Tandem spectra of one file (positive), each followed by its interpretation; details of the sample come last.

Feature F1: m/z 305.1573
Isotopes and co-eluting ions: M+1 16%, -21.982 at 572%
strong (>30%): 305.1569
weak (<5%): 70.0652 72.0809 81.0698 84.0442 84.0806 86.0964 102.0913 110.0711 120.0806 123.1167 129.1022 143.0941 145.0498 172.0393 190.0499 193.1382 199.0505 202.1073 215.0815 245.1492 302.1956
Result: Fragments with one fitting formula: 129.1022 C6H13N2O+, 123.1167 C9H15+, 120.0806 C8H10N+, 110.0711 C5H8N3+, 102.0913 C5H12NO+, 86.0964 C5H12N+, 84.0806 C5H10N+, 84.0442 C4H6NO+, 81.0698 C6H9+, 72.0809 C4H10N+, 70.0652 C4H8N+. Often a marker: 120.0806 (phenylalanine immonium), 110.0711 (histidine immonium), 86.0964 (leucine or isoleucine immonium); isomers are possible. Observed at 3.3 min. CE 30.

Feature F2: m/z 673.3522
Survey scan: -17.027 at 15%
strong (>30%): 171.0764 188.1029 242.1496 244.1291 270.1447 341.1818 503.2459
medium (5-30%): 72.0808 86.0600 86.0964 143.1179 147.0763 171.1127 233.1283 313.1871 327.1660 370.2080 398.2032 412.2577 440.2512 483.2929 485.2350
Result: Fragments with one fitting formula: 171.1127 C8H15N2O2+, 171.0764 C7H11N2O3+, 147.0763 C5H11N2O3+, 143.1179 C7H15N2O+, 86.0964 C5H12N+, 86.0600 C4H8NO+, 72.0808 C4H10N+. Observed at 3.3 min. CE 30.

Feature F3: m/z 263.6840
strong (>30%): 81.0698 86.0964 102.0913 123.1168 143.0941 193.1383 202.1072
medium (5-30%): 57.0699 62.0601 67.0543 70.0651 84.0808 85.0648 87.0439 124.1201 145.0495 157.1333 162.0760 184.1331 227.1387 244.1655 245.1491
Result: Reads as multiply charged ion. Another ion of the same compound would help confirm this. The spectrum may be mixed. Observed at 3.2 min. CE 30.

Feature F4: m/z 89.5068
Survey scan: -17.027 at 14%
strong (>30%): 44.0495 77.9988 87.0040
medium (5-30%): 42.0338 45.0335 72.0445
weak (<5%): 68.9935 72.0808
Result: No confident match or formula. Observed at 3.3 min. CE 30.

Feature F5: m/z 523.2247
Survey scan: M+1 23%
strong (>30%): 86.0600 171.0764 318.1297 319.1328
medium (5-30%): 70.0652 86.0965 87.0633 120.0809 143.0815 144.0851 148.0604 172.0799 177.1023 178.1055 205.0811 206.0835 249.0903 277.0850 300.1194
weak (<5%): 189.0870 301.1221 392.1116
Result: C23H32N5O9+; most likely C23H31N5O9 as [M+H]+. No structure assigned. Likely class: Carboxylic acids and derivatives. The selected precursor is its M+1 isotope peak. Observed at 3.2 min. CE 30.

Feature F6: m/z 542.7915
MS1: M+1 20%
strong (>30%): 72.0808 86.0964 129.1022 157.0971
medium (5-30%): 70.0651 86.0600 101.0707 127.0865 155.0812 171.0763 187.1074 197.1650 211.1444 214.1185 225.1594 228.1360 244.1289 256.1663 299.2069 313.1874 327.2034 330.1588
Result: Reads as multiply charged ion. Another ion of the same compound would help confirm this. Observed at 3.2 min. CE 30.

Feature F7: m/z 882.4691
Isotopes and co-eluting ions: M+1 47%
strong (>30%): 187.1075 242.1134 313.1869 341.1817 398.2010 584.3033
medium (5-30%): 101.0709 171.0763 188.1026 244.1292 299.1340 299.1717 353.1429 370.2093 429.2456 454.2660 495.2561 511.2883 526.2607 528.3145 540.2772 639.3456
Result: Fragments with one fitting formula: 171.0763 C7H11N2O3+, 101.0709 C4H9N2O+. Observed at 3.2 min. CE 30.

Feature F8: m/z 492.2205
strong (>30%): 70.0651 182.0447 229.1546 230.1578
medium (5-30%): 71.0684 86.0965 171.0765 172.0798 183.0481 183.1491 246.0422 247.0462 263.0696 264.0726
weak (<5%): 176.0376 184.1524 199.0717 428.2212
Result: C20H35N4O8S+; most likely C20H34N4O8S as [M+H]+. No structure assigned. The selected precursor is its M+1 isotope peak. Observed at 3.2 min. CE 30.

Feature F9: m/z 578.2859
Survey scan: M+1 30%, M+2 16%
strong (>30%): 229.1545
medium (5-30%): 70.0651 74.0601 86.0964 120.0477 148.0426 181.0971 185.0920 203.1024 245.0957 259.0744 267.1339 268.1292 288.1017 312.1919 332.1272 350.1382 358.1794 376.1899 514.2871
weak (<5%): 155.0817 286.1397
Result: Best ion formula, uncertain: C24H44N5O9S+. Observed at 3.3 min. CE 30.
Peak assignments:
70.0651 = C4H8N+
74.0601 = C3H8NO+
86.0964 = C5H12N+
120.0477 = C4H10NOS+
148.0426 = C5H10NO2S+
155.0817 = C7H11N2O2+
181.0971 = C9H13N2O2+
185.0920 = C8H13N2O3+
203.1024 = C8H15N2O4+
229.1545 = C11H21N2O3+
267.1339 = C13H19N2O4+
268.1292 = C12H18N3O4+
286.1397 = C12H20N3O5+
312.1919 = C15H26N3O4+
332.1272 = C13H22N3O5S+
350.1382 = C13H24N3O6S+
358.1794 = C16H28N3O4S+
376.1899 = C16H30N3O5S+
514.2871 = C23H40N5O8+ (loss of CH4OS)

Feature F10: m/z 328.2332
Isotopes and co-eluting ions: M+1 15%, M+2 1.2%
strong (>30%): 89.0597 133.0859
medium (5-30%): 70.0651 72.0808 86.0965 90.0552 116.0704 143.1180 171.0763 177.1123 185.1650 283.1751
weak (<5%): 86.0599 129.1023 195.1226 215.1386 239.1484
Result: Best ion formula, uncertain: C14H34NO7+. Likely class: Organooxygen compounds. This scan alone may not settle the call. Observed at 3.2 min. CE 30.
Peak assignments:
89.0597 = C4H9O2+
133.0859 = C6H13O3+
177.1123 = C8H17O4+
239.1484 = C10H23O6+ (loss of C4H11NO)
283.1751 = C12H27O7+ (loss of C2H7N)

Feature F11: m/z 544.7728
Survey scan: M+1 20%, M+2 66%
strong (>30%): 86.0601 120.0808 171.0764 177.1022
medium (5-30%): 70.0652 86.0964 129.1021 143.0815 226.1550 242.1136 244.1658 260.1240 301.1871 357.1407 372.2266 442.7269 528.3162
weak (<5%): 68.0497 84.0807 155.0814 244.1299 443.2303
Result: Reads as multiply charged ion. Another ion of the same compound would help confirm this. Observed at 3.2 min. CE 30.

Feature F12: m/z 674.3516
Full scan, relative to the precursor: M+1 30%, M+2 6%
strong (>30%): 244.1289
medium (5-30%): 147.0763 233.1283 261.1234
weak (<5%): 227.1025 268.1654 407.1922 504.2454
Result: Tentatively CC(N)C(=O)NC(C(=O)N1CCCC1C(=O)NC(Cc1ccc(O)cc1)C(=O)N1CCCC1C(=O)NC(CCC(N)=O)C(=O)O)C(C)C or a related isomer (C32H47N7O9, [M+H]+). Observed at 3.3 min. CE 30.
Peak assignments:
147.0763 = C5H11N2O3+
233.1283 = C13H17N2O2+
244.1289 = C10H18N3O4+
261.1234 = C14H17N2O3+
407.1922 = C19H27N4O6+
504.2454 = C24H34N5O7+
Possible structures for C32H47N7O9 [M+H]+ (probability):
CC(N)C(=O)NC(C(=O)N1CCCC1C(=O)NC(Cc1ccc(O)cc1)C(=O)N1CCCC1C(=O)NC(CCC(N)=O)C(=O)O)C(C)C, p=0.51
something else, p=0.49

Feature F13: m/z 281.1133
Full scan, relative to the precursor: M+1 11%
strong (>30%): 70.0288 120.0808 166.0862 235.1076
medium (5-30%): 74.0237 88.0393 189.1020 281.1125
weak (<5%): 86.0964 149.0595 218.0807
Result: [M+H]+ of C13H16N2O5; best candidate, uncertain: beta-aspartyl-phenylalanine, NC(CC(=O)NC(Cc1ccccc1)C(=O)O)C(=O)O. Observed at 3.2 min. CE 30.
Peak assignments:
70.0288 = C3H4NO+
74.0237 = C2H4NO2+
86.0964 = C5H12N+
88.0393 = C3H6NO2+
120.0808 = C8H10N+
166.0862 = C9H12NO2+
189.1020 = C11H13N2O+ (loss of C2H4O4)
235.1076 = C12H15N2O3+ (loss of CH2O2)
281.1125 = C13H17N2O5+ precursor
Possible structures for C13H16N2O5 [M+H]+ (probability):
beta-aspartyl-phenylalanine, NC(CC(=O)NC(Cc1ccccc1)C(=O)O)C(=O)O, p=0.62
Asp-Phe, NC(CC(=O)O)C(=O)NC(Cc1ccccc1)C(=O)O, p=0.05
something else, p=0.33

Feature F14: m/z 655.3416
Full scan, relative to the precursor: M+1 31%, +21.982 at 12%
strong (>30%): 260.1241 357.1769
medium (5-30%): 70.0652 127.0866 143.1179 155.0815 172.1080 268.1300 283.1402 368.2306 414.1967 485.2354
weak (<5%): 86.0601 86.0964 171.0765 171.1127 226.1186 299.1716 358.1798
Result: Best ion formula, uncertain: C28H47N8O10+. Observed at 3.2 min. CE 30.
Peak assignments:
70.0652 = C4H8N+
86.0601 = C4H8NO+
86.0964 = C5H12N+
127.0866 = C6H11N2O+
143.1179 = C7H15N2O+
155.0815 = C7H11N2O2+
171.1127 = C8H15N2O2+
172.1080 = C7H14N3O2+
226.1186 = C10H16N3O3+
260.1241 = C10H18N3O5+
283.1402 = C12H19N4O4+
357.1769 = C15H25N4O6+
485.2354 = C20H33N6O8+

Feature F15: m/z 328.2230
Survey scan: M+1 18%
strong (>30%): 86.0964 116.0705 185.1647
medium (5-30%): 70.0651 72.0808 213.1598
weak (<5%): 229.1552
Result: Tentatively Leu-Val-Pro, CC(C)CC(N)C(=O)NC(C(=O)N1CCCC1C(=O)O)C(C)C or a related isomer (C16H29N3O4, [M+H]+). Likely class: Carboxylic acids and derivatives. Observed at 3.3 min. CE 30.
Peak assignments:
70.0651 = C4H8N+
72.0808 = C4H10N+
86.0964 = C5H12N+
116.0705 = C5H10NO2+
185.1647 = C10H21N2O+
213.1598 = C11H21N2O2+
Possible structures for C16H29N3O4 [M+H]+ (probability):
Ile-Val-Pro, CCC(C)C(N)C(=O)NC(C(=O)N1CCCC1C(=O)O)C(C)C, p=0.10
Val-Ile-Pro, CCC(C)C(NC(=O)C(N)C(C)C)C(=O)N1CCCC1C(=O)O, p=0.08
Leu-Val-Pro, CC(C)CC(N)C(=O)NC(C(=O)N1CCCC1C(=O)O)C(C)C, p=0.06
Val-Leu-Pro, CC(C)CC(NC(=O)C(N)C(C)C)C(=O)N1CCCC1C(=O)O, p=0.04
something else, p=0.72

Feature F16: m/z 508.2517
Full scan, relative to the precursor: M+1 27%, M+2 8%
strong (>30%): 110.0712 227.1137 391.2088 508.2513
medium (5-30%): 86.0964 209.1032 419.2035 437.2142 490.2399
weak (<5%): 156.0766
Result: C22H34N7O7+; most likely C22H33N7O7 as [M+H]+. No structure assigned. Likely class: Polypeptides. Observed at 3.2 min. CE 30.
Peak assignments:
86.0964 = C5H12N+
110.0712 = C5H8N3+
209.1032 = C9H13N4O2+
227.1137 = C9H15N4O3+
391.2088 = C18H27N6O4+
419.2035 = C19H27N6O5+ (loss of C3H7NO2)
437.2142 = C19H29N6O6+ (loss of C3H5NO)
490.2399 = C22H32N7O6+ (loss of H2O)
508.2513 = C22H34N7O7+ precursor
Possible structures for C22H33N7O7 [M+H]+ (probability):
CC(C)CC(NC(=O)CNC(=O)C1CCC(=O)N1)C(=O)NC(Cc1cnc[nH]1)C(=O)NC(C)C(=O)O (in silico), p=0.12
CCC(C)C(NC(=O)CNC(=O)C1CCC(=O)N1)C(=O)NC(Cc1cnc[nH]1)C(=O)NC(C)C(=O)O (in silico), p=0.07
something else, p=0.81

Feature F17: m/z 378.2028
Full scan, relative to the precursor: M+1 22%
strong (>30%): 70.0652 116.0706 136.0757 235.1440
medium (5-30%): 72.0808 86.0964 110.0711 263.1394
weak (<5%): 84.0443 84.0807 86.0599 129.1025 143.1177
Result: Tentatively Tyr-Val-Pro, CC(C)C(NC(=O)C(N)Cc1ccc(O)cc1)C(=O)N1CCCC1C(=O)O or a related isomer (C19H27N3O5, [M+H]+). Likely class: Carboxylic acids and derivatives. Observed at 3.2 min. CE 30.
Peak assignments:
70.0652 = C4H8N+
72.0808 = C4H10N+
84.0443 = C4H6NO+
86.0964 = C5H12N+
110.0711 = C5H8N3+
116.0706 = C5H10NO2+
129.1025 = C6H13N2O+
136.0757 = C8H10NO+
235.1440 = C13H19N2O2+
263.1394 = C14H19N2O3+
Possible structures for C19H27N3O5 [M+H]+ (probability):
Val-Tyr-Pro, CC(C)C(N)C(=O)NC(Cc1ccc(O)cc1)C(=O)N1CCCC1C(=O)O, p=0.27
Tyr-Val-Pro, CC(C)C(NC(=O)C(N)Cc1ccc(O)cc1)C(=O)N1CCCC1C(=O)O, p=0.20
something else, p=0.53

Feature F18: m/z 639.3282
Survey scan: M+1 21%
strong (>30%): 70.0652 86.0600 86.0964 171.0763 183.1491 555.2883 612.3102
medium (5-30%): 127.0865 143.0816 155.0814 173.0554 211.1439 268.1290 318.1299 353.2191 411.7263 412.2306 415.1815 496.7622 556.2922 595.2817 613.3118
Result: Reads as multiply charged ion. Another ion of the same compound would help confirm this. Observed at 3.3 min. CE 30.

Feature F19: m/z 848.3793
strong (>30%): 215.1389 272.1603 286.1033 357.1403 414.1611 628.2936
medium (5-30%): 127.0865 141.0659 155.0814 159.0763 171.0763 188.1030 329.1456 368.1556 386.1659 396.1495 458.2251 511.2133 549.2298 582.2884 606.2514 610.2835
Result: Fragments with one fitting formula: 171.0763 C7H11N2O3+, 159.0763 C6H11N2O3+, 155.0814 C7H11N2O2+, 141.0659 C6H9N2O2+, 127.0865 C6H11N2O+. The spectrum may be mixed. Observed at 3.3 min. CE 30.

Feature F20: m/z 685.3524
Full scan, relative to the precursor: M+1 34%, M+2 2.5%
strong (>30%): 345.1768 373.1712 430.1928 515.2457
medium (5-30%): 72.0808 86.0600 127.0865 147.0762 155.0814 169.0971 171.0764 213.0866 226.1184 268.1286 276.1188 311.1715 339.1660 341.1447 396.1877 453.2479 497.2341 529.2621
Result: Best ion formula, uncertain: C29H49N8O11+. Another ion of the same compound would help confirm this. Observed at 3.2 min. CE 30.
Peak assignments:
72.0808 = C4H10N+
86.0600 = C4H8NO+
127.0865 = C6H11N2O+
147.0762 = C5H11N2O3+
155.0814 = C7H11N2O2+
169.0971 = C8H13N2O2+
171.0764 = C7H11N2O3+
213.0866 = C9H13N2O4+
226.1184 = C10H16N3O3+
268.1286 = C12H18N3O4+
276.1188 = C10H18N3O6+
311.1715 = C14H23N4O4+
339.1660 = C15H23N4O5+
345.1768 = C14H25N4O6+
396.1877 = C17H26N5O6+
430.1928 = C17H28N5O8+
497.2341 = C21H33N6O8+
515.2457 = C21H35N6O9+
529.2621 = C22H37N6O9+

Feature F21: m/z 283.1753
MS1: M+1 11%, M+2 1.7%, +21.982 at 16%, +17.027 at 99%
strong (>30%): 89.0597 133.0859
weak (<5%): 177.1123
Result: Likely Hexaethylene glycol, OCCOCCOCCOCCOCCOCCO (C12H26O7, [M+H]+). Likely class: Organooxygen compounds. Observed at 3.2 min. CE 30.
Peak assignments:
89.0597 = C4H9O2+ from *CCOCCO
133.0859 = C6H13O3+ from *CCOCCOCCO
Possible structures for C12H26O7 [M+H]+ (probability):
Hexaethylene glycol, OCCOCCOCCOCCOCCOCCO, p=0.83
something else, p=0.17

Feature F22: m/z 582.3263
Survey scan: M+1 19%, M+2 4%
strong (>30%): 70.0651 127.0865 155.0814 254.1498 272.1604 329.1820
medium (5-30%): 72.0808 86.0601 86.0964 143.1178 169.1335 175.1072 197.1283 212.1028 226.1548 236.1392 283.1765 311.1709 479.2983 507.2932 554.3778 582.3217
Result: C26H44N7O8+; most likely C26H43N7O8 as [M+H]+. No structure assigned. This scan alone may not settle the call. Observed at 3.3 min. CE 30.
Peak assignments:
70.0651 = C4H8N+
72.0808 = C4H10N+
86.0601 = C4H8NO+
86.0964 = C5H12N+
127.0865 = C6H11N2O+
143.1178 = C7H15N2O+
155.0814 = C7H11N2O2+
169.1335 = C9H17N2O+
175.1072 = C7H15N2O3+
197.1283 = C10H17N2O2+
212.1028 = C9H14N3O3+
226.1548 = C11H20N3O2+
236.1392 = C12H18N3O2+
254.1498 = C12H20N3O3+
272.1604 = C12H22N3O4+
283.1765 = C13H23N4O3+
329.1820 = C14H25N4O5+
479.2983 = C23H39N6O5+
507.2932 = C24H39N6O6+ (loss of C2H5NO2)
582.3217 = C26H44N7O8+ precursor
Possible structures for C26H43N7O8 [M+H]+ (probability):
CC(C)C(NC(=O)C1CCCN1C(=O)CN)C(=O)NCC(=O)N1CCCC1C(=O)NC(C(=O)NCC(=O)O)C(C)C (in silico), p=0.15
something else, p=0.85

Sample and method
Species: Lacticaseibacillus casei
Acquired on: Thermo Orbitrap Exploris 120
Run details: treatment: hydrogen peroxide oxidative stress; time: 2 hours; medium: MRS; dose: 1.5 mM; material: bacterial cells; method: positive ion mode, reversed phase; genotype: wild type
Data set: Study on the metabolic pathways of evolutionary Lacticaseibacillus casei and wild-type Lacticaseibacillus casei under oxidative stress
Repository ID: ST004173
